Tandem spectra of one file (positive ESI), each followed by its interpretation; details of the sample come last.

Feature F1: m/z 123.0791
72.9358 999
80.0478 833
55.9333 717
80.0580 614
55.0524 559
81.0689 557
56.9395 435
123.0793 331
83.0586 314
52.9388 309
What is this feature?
Ion formula C8H11O+; adduct and structure open. This scan alone may not settle the call. Some main peaks are unassigned, so the spectrum may be mixed. RT 27.4 min.

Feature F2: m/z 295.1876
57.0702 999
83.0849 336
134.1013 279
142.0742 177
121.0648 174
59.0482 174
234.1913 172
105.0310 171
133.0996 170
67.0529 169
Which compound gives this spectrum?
Likely formula C17H26O4 ([M+H]+, ion C17H27O4+). RT 28.2 min.
Chance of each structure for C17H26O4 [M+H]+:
0.19 Embelin, CCCCCCCCCCCC1=C(O)C(=O)C=C(O)C1=O
0.81 something else
Fragment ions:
m/z 57.0702 C4H9+
m/z 59.0482 C3H7O+
m/z 67.0529 C5H7+
m/z 83.0849 C6H11+
m/z 121.0648 C8H9O+
m/z 133.0996 C10H13+

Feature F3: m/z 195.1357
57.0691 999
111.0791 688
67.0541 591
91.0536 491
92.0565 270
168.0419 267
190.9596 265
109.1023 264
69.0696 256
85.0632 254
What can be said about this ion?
Best ion formula, uncertain: C12H19O2+. RT 27.6 min.
Fragment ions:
m/z 57.0691 C4H9+
m/z 67.0541 C5H7+
m/z 69.0696 C5H9+
m/z 85.0632 C5H9O+
m/z 91.0536 C7H7+
m/z 111.0791 C7H11O+

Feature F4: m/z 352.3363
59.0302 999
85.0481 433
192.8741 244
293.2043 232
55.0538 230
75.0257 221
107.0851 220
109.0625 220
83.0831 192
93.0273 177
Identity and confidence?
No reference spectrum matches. Formula: undetermined. Small ions: 107.0851 C8H11+, 55.0538 C4H7+. RT 27.1 min.

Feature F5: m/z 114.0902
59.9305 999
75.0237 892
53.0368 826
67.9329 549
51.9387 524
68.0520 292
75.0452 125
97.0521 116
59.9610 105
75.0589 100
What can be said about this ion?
Ion formula C6H12NO+; adduct and structure open. Some main peaks are unassigned, so the spectrum may be mixed. RT 27.9 min.

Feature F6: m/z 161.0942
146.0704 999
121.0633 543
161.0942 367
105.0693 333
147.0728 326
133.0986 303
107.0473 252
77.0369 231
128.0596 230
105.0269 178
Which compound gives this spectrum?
Best ion formula, uncertain: C11H13O+. RT 27.2 min.
Fragment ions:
m/z 77.0369 C6H5+
m/z 105.0693 C8H9+
m/z 107.0473 C7H7O+
m/z 121.0633 C8H9O+
m/z 146.0704 C10H10O+•
m/z 161.0942 precursor

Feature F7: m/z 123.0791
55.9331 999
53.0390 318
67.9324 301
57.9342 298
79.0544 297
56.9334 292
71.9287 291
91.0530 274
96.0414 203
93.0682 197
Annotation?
Likely formula C8H10O ([M+H]+, ion C8H11O+). Some main peaks are unassigned, so the spectrum may be mixed. RT 26.9 min.

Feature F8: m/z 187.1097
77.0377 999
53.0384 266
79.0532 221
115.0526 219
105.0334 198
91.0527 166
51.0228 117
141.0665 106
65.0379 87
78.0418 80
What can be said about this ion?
Best ion formula, uncertain: C13H15O+. RT 27.1 min.
Chance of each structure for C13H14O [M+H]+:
0.11 cyclohexen-1-yl(phenyl)methanone, O=C(C1=CCCCC1)c1ccccc1
0.03 (2-methylcyclopenten-1-yl)-phenylmethanone, CC1=C(C(=O)c2ccccc2)CCC1
0.86 something else
Fragment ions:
m/z 51.0228 C4H3+
m/z 53.0384 C4H5+
m/z 65.0379 C5H5+
m/z 77.0377 C6H5+
m/z 79.0532 C6H7+
m/z 91.0527 C7H7+
m/z 105.0334 C7H5O+
m/z 115.0526 C9H7+

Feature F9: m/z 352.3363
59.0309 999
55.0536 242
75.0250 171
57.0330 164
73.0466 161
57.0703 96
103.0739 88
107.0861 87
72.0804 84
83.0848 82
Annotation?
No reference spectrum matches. Formula: undetermined. Small ions: 83.0848 C6H11+, 72.0804 C4H10N+, 57.0703 C4H9+, 57.0330 C3H5O+, 55.0536 C4H7+. RT 28.8 min.

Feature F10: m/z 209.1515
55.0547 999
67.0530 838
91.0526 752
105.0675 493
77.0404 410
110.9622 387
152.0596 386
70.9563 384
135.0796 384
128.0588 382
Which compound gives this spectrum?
Likely formula C13H20O2 ([M+H]+, ion C13H21O2+). Some main peaks are unassigned, so the spectrum may be mixed. RT 27.3 min.

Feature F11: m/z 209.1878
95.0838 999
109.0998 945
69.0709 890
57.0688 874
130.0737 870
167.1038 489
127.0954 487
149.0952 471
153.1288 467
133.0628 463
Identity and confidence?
Ion formula C14H25O+; adduct and structure open. Some main peaks are unassigned, so the spectrum may be mixed. RT 28.0 min.

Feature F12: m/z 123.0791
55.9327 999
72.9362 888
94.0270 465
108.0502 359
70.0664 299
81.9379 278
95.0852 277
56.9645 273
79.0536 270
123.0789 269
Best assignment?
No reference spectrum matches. Formula: undetermined. Neutral losses: CO to 95.0852. Small ions: 95.0852 C7H11+, 79.0536 C6H7+. RT 28.7 min.

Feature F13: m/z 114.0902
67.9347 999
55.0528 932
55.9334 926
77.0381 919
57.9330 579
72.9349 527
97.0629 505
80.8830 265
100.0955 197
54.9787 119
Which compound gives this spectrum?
Best ion formula, uncertain: C6H12NO+. Some main peaks are unassigned, so the spectrum may be mixed. RT 27.3 min.

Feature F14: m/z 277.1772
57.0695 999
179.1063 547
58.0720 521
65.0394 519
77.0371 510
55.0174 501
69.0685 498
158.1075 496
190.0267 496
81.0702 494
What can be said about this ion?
Likely formula C17H24O3 ([M+H]+, ion C17H25O3+). RT 27.3 min.
Chance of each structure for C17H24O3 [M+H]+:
0.13 Panaquinquecol 7, CCCCCCCC1OC1CC#CC#CC(=O)CCO
0.05 heptadeca-1,9-dien-4,6-diyne-3,8,11-triol, C=CC(O)C#CC#CC(O)C=CC(O)CCCCCC
0.04 9,10-dihydroxyheptadec-1-en-4,6-diyn-3-one, C=CC(=O)C#CC#CCC(O)C(O)CCCCCCC
0.78 something else
Fragment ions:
m/z 55.0174 C3H3O+
m/z 57.0695 C4H9+
m/z 69.0685 C5H9+
m/z 77.0371 C6H5+
m/z 81.0702 C6H9+
m/z 158.1075 C12H14+•
m/z 179.1063 C11H15O2+

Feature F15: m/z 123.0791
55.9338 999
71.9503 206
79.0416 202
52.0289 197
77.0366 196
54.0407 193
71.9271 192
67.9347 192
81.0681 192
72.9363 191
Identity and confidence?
Best ion formula, uncertain: C8H11O+. This scan alone may not settle the call. Some main peaks are unassigned, so the spectrum may be mixed. RT 27.8 min.

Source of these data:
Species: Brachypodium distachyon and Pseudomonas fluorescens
Acquired on: 6520 Quadrupole Time-of-Flight LC/MS
Sample: strain: Bd21 and SBW25; material: plant growth solution
Dataset: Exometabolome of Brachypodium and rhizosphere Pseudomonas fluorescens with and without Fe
